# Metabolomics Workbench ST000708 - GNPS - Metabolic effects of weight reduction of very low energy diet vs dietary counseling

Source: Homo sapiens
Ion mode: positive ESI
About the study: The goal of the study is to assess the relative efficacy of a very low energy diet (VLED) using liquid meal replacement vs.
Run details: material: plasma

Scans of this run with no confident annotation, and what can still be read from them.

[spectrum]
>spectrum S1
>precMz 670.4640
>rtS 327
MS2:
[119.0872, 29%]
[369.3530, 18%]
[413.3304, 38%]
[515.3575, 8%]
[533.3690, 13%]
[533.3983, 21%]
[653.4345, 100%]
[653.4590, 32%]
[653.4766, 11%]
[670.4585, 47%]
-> Tentative composition C40H64NO7+. A better scan would help confirm this.

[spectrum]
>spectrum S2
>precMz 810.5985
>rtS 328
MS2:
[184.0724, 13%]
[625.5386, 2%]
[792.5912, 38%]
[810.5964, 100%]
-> Tentative composition C46H85NO8P+. Likely class: Glycerophospholipids.
Peak assignments: 184.0724: C5H15NO4P+; 792.5912: C46H83NO7P+ (H2O lost); 810.5964: precursor

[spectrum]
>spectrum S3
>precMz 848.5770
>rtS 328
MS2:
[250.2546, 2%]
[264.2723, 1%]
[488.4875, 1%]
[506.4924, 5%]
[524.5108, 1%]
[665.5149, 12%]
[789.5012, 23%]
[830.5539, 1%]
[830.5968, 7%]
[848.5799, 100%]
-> Probably PC 38:4;O, C46H84NO9P, as [M+Na]+.
Peak assignments: 789.5012: C43H75NaO9P+ (C3H9N lost); 848.5799: precursor

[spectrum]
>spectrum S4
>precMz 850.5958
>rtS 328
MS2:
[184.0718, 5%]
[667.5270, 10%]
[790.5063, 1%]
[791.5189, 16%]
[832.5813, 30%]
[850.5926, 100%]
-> Probably PC 40:6;O, C48H84NO9P, as [M+H]+.
Peak assignments: 184.0718: C9H12O4+•; 791.5189: C45H76O9P+ (C3H9N lost); 832.5813: C48H83NO8P+ (H2O lost); 850.5926: precursor

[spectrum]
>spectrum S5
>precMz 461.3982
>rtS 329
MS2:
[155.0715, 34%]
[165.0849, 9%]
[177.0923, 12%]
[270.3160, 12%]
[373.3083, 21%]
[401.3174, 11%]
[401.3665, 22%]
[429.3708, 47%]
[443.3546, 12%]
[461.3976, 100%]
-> Tentative composition C30H53O3+. A better scan would help confirm this.

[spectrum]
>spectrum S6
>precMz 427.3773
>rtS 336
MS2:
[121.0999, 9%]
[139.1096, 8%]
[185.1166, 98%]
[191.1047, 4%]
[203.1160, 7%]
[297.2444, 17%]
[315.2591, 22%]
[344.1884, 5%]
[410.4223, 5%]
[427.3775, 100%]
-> C26H51O4+; most likely C26H50O4 as [M+H]+. No structure assigned. Likely class: Fatty Acyls. A better scan would help confirm this.
Possible structures for C26H50O4 [M+H]+ (probability): bis (2ethylhexyl) sebacate, CCCCC(CC)COC(=O)CCCCCCCCC(=O)OCC(CC)CCCC (0.26); Dioctyl sebacate, CCCCCCCCOC(=O)CCCCCCCCC(=O)OCCCCCCCC (0.13); bis(2-ethylhexyl) 2-ethyloctanedioate, CCCCC(CC)COC(=O)CCCCCC(CC)C(=O)OCC(CC)CCCC (0.05); other (0.56)
Peak assignments: 185.1166: C10H17O3+; 427.3775: precursor

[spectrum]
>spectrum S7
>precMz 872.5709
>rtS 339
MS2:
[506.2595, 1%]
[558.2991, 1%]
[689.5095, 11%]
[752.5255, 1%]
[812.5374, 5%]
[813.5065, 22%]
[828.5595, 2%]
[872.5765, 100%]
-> Probably PC 40:6;O, C48H84NO9P, as [M+Na]+.
Peak assignments: 812.5374: C46H78NaO8P+•; 813.5065: C45H75NaO9P+ (C3H9N lost); 872.5765: precursor

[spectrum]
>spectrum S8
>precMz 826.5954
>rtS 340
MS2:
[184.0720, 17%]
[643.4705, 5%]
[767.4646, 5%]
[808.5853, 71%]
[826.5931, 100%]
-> Probably PC 38:4;O, C46H84NO9P, as [M+H]+. This ion alone may not settle the call.
Peak assignments: 184.0720: C5H15NO4P+; 643.4705: C36H68O7P+; 808.5853: C46H83NO8P+ (H2O lost); 826.5931: precursor
